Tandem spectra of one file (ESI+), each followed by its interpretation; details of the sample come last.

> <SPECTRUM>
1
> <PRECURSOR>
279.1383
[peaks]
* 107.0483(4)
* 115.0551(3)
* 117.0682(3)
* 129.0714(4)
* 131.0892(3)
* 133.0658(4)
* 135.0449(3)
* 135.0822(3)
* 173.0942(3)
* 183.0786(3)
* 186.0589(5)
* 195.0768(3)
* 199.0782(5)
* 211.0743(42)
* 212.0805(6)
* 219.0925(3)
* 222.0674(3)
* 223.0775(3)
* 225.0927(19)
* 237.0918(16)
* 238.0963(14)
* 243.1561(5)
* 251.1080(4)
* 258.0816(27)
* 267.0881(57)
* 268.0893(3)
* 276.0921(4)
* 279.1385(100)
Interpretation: Best ion formula, uncertain: C19H19O2+. This scan alone may not settle the call. tR 154 s.

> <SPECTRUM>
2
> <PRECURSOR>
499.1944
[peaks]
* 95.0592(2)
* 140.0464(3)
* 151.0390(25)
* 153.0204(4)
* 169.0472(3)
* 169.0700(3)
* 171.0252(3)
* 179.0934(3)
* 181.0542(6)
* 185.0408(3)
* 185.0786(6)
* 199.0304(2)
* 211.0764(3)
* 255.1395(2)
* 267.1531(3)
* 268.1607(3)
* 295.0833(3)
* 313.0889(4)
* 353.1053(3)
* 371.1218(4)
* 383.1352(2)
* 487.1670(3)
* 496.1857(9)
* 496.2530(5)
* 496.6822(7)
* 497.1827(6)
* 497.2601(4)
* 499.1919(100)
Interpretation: Best ion formula, uncertain: C25H32NaO9+. This scan alone may not settle the call. tR 154 s.

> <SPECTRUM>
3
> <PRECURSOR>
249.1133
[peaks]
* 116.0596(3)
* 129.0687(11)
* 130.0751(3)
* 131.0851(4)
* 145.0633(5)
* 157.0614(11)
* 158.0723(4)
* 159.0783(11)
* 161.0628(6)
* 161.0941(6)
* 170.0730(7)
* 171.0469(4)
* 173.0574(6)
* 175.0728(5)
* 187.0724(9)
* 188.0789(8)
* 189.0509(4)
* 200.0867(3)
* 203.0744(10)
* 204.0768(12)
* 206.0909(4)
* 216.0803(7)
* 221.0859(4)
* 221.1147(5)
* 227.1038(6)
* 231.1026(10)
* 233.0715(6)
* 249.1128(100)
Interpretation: The ion is C14H17O4+. This scan alone may not settle the call. tR 151 s.

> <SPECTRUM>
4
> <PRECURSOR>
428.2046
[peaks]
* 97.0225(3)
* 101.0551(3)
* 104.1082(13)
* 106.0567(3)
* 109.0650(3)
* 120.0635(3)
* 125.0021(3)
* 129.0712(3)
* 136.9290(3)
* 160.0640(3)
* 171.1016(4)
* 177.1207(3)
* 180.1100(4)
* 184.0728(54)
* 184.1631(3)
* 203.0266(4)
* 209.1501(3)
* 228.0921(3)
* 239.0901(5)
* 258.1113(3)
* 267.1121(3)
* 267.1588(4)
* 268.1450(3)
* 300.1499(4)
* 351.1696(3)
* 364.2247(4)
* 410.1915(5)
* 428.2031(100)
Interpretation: A weak lead: LPC 9:1;O2, C17H34NO9P, [M+H]+. tR 147 s.
Peak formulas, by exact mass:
  m/z 109.0650 C7H9O+
  m/z 171.1016 C9H15O3+
  m/z 184.0728 C5H15NO4P+
  m/z 267.1588 C15H23O4+
  m/z 410.1915 C17H33NO8P+ (loss of H2O)
  m/z 428.2031 precursor

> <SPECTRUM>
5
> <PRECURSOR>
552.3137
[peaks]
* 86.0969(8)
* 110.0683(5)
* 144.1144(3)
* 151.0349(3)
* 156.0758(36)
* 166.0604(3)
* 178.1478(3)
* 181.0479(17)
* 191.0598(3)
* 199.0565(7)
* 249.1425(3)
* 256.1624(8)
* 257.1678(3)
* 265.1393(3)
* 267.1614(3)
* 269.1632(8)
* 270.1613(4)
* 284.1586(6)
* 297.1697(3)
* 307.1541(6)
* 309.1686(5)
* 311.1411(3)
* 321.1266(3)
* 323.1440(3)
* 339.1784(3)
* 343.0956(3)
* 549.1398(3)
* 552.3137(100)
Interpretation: Best ion formula, uncertain: C25H42N7O7+. tR 156 s.
Candidates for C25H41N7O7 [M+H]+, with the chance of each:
  15% CC(C)CC(NC(=O)C(CO)NC(=O)C1CCCN1C(=O)C(N)C(C)C)C(=O)NC(Cc1cnc[nH]1)C(=O)O
  5% CCC(C)C(NC(C)=O)C(=O)NC(CCC(N)=O)C(=O)NC(C(=O)NC(Cc1cnc[nH]1)C(=O)O)C(C)CC (in silico)
  3% CCC(C)C(NC(=O)C(NC(=O)C1CCCN1C(=O)C(N)CO)C(C)C)C(=O)NC(Cc1cnc[nH]1)C(=O)O (in silico)
  77% not listed
Peak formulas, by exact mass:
  m/z 86.0969 C5H12N+
  m/z 151.0349 C3H7N2O5+
  m/z 156.0758 C6H10N3O2+
  m/z 166.0604 C7H8N3O2+
  m/z 181.0479 C7H7N3O3+•
  m/z 191.0598 C13H7N2+
  m/z 270.1613 C18H22O2+•
  m/z 307.1541 C17H23O5+
  m/z 309.1686 C17H25O5+
  m/z 552.3137 precursor

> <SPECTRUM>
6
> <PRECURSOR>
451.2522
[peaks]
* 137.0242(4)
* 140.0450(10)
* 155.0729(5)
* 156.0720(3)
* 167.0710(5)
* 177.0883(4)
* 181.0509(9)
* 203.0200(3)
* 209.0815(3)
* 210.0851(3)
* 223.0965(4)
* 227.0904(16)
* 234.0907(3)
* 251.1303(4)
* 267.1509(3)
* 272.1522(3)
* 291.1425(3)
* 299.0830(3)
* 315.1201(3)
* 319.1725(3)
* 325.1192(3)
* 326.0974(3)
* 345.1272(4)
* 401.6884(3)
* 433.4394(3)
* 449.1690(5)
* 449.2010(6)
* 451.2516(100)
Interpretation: Best ion formula, uncertain: C19H40NaO10+. This ion alone may not settle the call. tR 156 s.

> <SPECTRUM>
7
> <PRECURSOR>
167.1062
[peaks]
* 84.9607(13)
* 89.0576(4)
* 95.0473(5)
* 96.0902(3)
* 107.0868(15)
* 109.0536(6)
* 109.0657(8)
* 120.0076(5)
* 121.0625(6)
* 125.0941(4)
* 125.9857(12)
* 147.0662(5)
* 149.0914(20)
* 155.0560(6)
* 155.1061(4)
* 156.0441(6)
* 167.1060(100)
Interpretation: Best ion formula, uncertain: C10H15O2+. This scan alone may not settle the call. tR 146 s.

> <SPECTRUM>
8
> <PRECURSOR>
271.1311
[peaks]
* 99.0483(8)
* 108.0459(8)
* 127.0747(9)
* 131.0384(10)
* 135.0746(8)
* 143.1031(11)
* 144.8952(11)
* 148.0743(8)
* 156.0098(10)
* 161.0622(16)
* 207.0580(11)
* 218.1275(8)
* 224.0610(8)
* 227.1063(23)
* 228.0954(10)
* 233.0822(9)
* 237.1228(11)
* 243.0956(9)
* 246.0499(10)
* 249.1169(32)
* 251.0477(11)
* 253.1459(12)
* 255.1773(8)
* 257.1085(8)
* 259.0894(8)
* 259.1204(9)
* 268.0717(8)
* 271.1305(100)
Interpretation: Best ion formula, uncertain: C15H20NaO3+. This scan alone may not settle the call. tR 157 s.

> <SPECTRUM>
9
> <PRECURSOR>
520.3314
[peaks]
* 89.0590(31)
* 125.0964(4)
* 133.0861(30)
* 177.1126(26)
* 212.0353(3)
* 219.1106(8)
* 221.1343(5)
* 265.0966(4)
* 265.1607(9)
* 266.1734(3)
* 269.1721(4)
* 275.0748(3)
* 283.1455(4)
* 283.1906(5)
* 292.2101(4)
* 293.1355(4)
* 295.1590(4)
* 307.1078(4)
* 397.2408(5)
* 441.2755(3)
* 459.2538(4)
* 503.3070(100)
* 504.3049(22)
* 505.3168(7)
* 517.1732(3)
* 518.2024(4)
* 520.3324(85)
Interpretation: [M+NH4]+ of C22H46O12, probably undecaethylene glycol, OCCOCCOCCOCCOCCOCCOCCOCCOCCOCCOCCO. This scan alone may not settle the call. tR 158 s.
Candidates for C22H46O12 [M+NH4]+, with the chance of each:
  85% undecaethylene glycol, OCCOCCOCCOCCOCCOCCOCCOCCOCCOCCOCCO
  15% not listed
Peak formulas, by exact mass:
  m/z 89.0590 C4H9O2+ from *CCOCCO
  m/z 133.0861 C6H13O3+ from *CCOCCOCCO
  m/z 177.1126 C8H17O4+ from *CCOCCOCCOCCO
  m/z 283.1906 C16H27O4+
  m/z 503.3070 C22H47O12+ (loss of NH3)
  m/z 520.3324 precursor

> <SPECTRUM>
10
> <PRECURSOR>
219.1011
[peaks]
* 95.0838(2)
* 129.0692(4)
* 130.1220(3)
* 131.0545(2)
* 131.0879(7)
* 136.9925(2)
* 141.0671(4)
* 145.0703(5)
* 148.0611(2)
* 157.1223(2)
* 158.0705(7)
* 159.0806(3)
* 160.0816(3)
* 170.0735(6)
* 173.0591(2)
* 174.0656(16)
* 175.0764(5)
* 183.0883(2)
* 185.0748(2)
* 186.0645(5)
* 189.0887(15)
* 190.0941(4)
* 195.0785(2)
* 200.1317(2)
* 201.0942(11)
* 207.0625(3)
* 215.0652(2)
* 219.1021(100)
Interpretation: The ion is C13H15O3+. tR 153 s.

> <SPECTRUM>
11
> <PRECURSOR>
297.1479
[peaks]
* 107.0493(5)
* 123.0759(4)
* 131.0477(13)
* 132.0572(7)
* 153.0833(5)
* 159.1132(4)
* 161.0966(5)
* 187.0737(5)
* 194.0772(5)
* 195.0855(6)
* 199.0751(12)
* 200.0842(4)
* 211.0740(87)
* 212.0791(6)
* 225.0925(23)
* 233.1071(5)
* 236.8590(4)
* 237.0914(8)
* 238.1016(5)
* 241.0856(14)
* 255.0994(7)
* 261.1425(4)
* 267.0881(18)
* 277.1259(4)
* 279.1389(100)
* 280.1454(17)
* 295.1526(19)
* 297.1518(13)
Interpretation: C19H21O3+; most likely C19H20O3 as [M+H]+. No structure assigned. tR 155 s.

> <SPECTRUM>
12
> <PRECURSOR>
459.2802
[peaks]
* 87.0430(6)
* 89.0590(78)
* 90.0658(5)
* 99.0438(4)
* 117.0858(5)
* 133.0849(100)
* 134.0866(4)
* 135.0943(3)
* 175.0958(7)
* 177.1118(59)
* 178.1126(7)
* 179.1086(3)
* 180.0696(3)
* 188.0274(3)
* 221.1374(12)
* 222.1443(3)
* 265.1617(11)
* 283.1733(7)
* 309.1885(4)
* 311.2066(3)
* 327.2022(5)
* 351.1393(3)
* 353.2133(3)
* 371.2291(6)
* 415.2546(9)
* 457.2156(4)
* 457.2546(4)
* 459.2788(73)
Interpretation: [M+H]+ of C20H42O11, probably decaethylene glycol, OCCOCCOCCOCCOCCOCCOCCOCCOCCOCCO. This scan alone may not settle the call. tR 151 s.
Candidates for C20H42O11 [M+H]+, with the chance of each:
  77% decaethylene glycol, OCCOCCOCCOCCOCCOCCOCCOCCOCCOCCO
  23% not listed
Peak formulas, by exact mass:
  m/z 87.0430 C4H7O2+
  m/z 89.0590 C4H9O2+ from *CCOCCO
  m/z 99.0438 C5H7O2+
  m/z 133.0849 C6H13O3+ from *CCOCCOCCO
  m/z 175.0958 C8H15O4+
  m/z 177.1118 C8H17O4+ from *CCOCCOCCOCCO
  m/z 221.1374 C10H21O5+ from *CCOCCOCCOCCOCCO
  m/z 327.2022 C14H31O8+ from *OCCOCCOCCOCCOCCOCCOCCO
  m/z 415.2546 C18H39O10+ (loss of C2H4O)
  m/z 459.2788 precursor

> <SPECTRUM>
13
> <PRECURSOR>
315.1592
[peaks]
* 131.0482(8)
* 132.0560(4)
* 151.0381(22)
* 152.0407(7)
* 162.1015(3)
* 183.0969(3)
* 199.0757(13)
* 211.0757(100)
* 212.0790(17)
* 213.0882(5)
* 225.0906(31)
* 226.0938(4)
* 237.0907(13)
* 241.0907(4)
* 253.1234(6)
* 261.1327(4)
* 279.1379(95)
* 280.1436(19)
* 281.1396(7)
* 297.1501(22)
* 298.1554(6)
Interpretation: [M+H]+ of C19H22O4; a weak lead is Oc1ccc2cc1Oc1ccc(cc1)CCC(O)CC(O)CC2 or something close to it. tR 155 s.
Candidates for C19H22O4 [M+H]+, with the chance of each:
  27% Oc1ccc2cc1Oc1ccc(cc1)CCC(O)CC(O)CC2
  4% Oc1ccc2cc1Oc1ccc(cc1)CCCCC(O)C(O)C2 (in silico)
  4% Oc1ccc2cc1Oc1ccc(cc1)C(O)CCCC(O)CC2
  3% Oc1ccc2cc1Oc1ccc(cc1)C(O)CC(O)CCCC2
  62% not listed
Peak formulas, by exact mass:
  m/z 131.0482 C9H7O+
  m/z 151.0381 C8H7O3+
  m/z 199.0757 C13H11O2+
  m/z 211.0757 C14H11O2+
  m/z 225.0906 C15H13O2+ (loss of C4H10O2)
  m/z 237.0907 C16H13O2+ (loss of C3H10O2)
  m/z 279.1379 C19H19O2+ (loss of 2 H2O)

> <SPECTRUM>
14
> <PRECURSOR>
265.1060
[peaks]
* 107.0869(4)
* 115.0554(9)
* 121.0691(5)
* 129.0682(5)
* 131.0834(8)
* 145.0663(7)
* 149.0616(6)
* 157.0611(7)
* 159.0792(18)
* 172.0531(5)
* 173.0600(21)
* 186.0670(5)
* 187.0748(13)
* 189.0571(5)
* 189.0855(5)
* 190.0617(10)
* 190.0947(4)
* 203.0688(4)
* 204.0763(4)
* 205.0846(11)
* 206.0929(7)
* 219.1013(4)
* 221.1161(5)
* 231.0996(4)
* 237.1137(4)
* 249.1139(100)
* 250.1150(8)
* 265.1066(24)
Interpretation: Best ion formula, uncertain: C14H17O5+. This scan alone may not settle the call. tR 152 s.

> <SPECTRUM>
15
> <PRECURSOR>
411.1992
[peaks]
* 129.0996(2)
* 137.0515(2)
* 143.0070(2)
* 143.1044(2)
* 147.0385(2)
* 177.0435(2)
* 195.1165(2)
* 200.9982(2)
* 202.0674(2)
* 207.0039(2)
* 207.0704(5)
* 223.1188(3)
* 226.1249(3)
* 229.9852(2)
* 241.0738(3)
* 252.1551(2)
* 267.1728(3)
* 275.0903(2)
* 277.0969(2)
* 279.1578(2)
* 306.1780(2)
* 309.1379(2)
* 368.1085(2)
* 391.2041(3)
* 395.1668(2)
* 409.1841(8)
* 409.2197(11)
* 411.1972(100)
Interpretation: Neutral losses: C5H8O4 to 279.1578. tR 158 s.

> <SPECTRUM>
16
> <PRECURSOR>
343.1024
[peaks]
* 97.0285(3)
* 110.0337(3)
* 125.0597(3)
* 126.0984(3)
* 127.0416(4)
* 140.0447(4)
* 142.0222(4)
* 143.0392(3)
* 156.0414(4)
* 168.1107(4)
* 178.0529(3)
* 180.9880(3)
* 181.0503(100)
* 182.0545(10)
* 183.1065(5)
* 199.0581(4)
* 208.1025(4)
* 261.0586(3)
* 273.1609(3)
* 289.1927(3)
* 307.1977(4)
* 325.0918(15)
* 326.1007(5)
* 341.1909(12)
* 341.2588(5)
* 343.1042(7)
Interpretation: The ion is C15H19O9+. This scan alone may not settle the call. tR 155 s.

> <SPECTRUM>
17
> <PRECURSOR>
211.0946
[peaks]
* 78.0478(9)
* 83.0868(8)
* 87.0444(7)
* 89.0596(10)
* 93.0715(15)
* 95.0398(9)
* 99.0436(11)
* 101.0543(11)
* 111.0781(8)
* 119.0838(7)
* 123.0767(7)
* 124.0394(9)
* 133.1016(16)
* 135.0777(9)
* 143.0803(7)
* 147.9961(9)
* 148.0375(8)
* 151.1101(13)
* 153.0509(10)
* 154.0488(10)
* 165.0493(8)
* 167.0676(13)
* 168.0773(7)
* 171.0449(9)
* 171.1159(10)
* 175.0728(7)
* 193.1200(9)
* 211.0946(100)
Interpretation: Best ion formula, uncertain: C9H16NaO4+. This scan alone may not settle the call. tR 145 s.

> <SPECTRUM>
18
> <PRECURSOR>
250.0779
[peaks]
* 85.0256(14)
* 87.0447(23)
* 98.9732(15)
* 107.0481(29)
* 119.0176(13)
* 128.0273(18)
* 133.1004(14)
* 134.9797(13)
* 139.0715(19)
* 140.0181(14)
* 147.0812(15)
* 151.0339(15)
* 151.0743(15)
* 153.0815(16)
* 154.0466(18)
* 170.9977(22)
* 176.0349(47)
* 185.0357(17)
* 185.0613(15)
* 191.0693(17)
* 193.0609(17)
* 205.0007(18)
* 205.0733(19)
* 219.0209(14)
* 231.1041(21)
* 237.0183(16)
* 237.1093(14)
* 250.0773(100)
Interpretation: No annotation. tR 141 s.

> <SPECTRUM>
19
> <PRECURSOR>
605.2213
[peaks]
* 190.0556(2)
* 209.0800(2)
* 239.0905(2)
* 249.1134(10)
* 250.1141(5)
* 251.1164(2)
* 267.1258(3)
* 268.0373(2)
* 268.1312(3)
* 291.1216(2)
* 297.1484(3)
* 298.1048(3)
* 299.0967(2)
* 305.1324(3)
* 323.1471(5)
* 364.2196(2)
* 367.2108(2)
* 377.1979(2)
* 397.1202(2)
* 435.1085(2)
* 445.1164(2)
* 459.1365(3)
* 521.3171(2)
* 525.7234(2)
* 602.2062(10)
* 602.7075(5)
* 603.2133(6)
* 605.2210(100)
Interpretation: The ion is C28H38NaO13+. This scan alone may not settle the call. tR 153 s.
